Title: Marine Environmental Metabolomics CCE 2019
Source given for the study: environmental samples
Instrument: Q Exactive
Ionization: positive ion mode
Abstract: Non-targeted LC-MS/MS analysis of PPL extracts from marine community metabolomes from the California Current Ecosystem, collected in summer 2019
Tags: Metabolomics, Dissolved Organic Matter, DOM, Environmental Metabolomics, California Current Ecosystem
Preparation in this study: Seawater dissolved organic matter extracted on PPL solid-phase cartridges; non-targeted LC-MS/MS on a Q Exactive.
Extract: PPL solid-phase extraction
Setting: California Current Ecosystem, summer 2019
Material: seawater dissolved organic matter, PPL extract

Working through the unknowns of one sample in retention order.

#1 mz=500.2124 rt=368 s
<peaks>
109.065   46 "C7H9O+"
163.076   45 "C10H11O2+"
281.118   48
285.113   48
299.128   53
327.123   64
341.139   42 "C20H21O5+"
345.134   61
355.118   50 "C20H19O6+"
359.150   52 "C20H23O6+"
369.132   43
373.129   73 "C20H21O7+"
387.142   87
391.137   48
405.154   93
415.134   49
419.171   59 "C22H27O8+"
433.148   100
437.186   41
447.155   56
451.159   81
465.172   91
</peaks>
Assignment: Ion C23H34NO11+, likely [M+NH4]+ of C23H30O11; structure open. Estimated probability 0.93.

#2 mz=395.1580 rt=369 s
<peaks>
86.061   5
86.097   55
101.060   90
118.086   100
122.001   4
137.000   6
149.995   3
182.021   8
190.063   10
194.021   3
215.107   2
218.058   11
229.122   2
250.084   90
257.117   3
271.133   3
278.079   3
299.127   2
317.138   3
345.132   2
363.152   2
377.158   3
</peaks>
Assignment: Fragments with one fitting formula: 118.086 C5H12NO2+, 101.060 C5H9O2+, 86.097 C5H12N+. Commonly read as 86.097 (leucine or isoleucine immonium), though other structures fit. Formula: undetermined. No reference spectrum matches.

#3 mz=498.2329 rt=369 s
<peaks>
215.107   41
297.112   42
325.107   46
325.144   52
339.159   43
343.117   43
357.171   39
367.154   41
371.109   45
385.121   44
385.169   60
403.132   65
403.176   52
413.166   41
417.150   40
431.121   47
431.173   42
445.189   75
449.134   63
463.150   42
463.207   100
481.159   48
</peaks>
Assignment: The ion is C24H36NO10+. This scan alone may not settle the call. Much of the strong signal is not assigned to this ion.

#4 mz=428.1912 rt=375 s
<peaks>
227.107   43 "C15H15O2+"
245.117   42 "C15H17O3+"
255.102   43
273.113   61
287.128   53 "C17H19O4+"
291.123   36 "C16H19O5+"
301.107   54 "C17H17O5+"
301.144   38 "C18H21O4+"
305.139   41 "C17H21O5+"
315.123   62 "C18H19O5+"
315.160   37 "C19H23O4+"
319.118   42 "C17H19O6+"
333.134   99 "C18H21O6+"
347.149   59 "C19H23O6+"
351.144   53 "C18H23O7+"
361.128   69 "C19H21O7+"
365.160   63 "C19H25O7+"
375.143   49
379.139   73 "C19H23O8+"
393.154   100
393.193   39
411.163   64
</peaks>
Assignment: Ion C20H30NO9+, likely [M+NH4]+ of C20H26O9; structure open. Estimated probability 0.96.

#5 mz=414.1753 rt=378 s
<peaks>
231.102   39 "C14H15O3+"
273.113   42 "C16H17O4+"
273.149   44 "C17H21O3+"
287.128   40 "C17H19O4+"
301.144   65 "C18H21O4+"
305.138   40 "C17H21O5+"
315.160   47
319.118   69 "C17H19O6+"
319.154   54 "C18H23O5+"
329.139   40
333.170   61
337.128   46 "C17H21O7+"
347.112   47
347.150   55
351.144   47 "C18H23O7+"
361.165   76
365.123   63
365.161   53
379.137   63
379.176   100
397.149   46
397.187   41
</peaks>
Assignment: Ion C19H28NO9+, likely [M+NH4]+ of C19H24O9; structure open. Estimated probability 1.00.

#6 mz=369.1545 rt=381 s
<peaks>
109.065   43 "C7H9O+"
147.080   45 "C10H11O+"
157.101   47 "C12H13+"
173.096   52 "C12H13O+"
185.096   53 "C13H13O+"
187.112   48 "C13H15O+"
189.091   60 "C12H13O2+"
203.107   72 "C13H15O2+"
213.091   63
217.086   63 "C13H13O3+"
217.122   49 "C14H17O2+"
231.102   100 "C14H15O3+"
245.117   84 "C15H17O3+"
249.111   46
259.097   67 "C15H15O4+"
273.112   67 "C16H17O4+"
277.107   49 "C15H17O5+"
291.123   86 "C16H19O5+"
305.138   44 "C17H21O5+"
319.118   59 "C17H19O6+"
337.125   55
351.141   43
</peaks>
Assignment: Ion C18H25O8+, likely [M+H]+ of C18H24O8; structure open. Estimated probability 0.88.

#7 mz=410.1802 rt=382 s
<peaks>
241.123   30 "C16H17O2+"
255.138   28 "C17H19O2+"
269.118   37 "C17H17O3+"
273.113   28 "C16H17O4+"
287.128   41 "C17H19O4+"
297.112   37 "C18H17O4+"
315.123   63 "C18H19O5+"
315.159   34 "C19H23O4+"
329.139   54 "C19H21O5+"
329.175   46
333.134   32 "C18H21O6+"
343.117   40
347.149   55 "C19H23O6+"
357.133   36
357.170   49
361.128   55 "C19H21O7+"
375.143   100
375.182   80
378.156   33 "C19H24NO7+"
393.154   99
393.193   51
410.180   29 "C20H28NO8+ precursor"
</peaks>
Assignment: The ion is C20H28NO8+. Estimated probability 0.99.

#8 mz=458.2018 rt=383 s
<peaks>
229.123   38 "C15H17O2+"
243.102   43 "C15H15O3+"
257.118   47
271.097   41
285.112   64
299.128   38 "C18H19O4+"
303.123   63
313.107   52 "C18H17O5+"
317.139   57 "C18H21O5+"
331.118   74 "C18H19O6+"
345.133   79 "C19H21O6+"
349.128   58 "C18H21O7+"
363.144   97 "C19H23O7+"
373.124   43
377.122   38
377.160   52 "C20H25O7+"
381.156   39 "C19H25O8+"
391.137   100
395.173   50
405.148   42
409.149   82
423.163   90
</peaks>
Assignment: Ion C21H32NO10+, likely [M+NH4]+ of C21H28O10; structure open. Estimated probability 0.97.
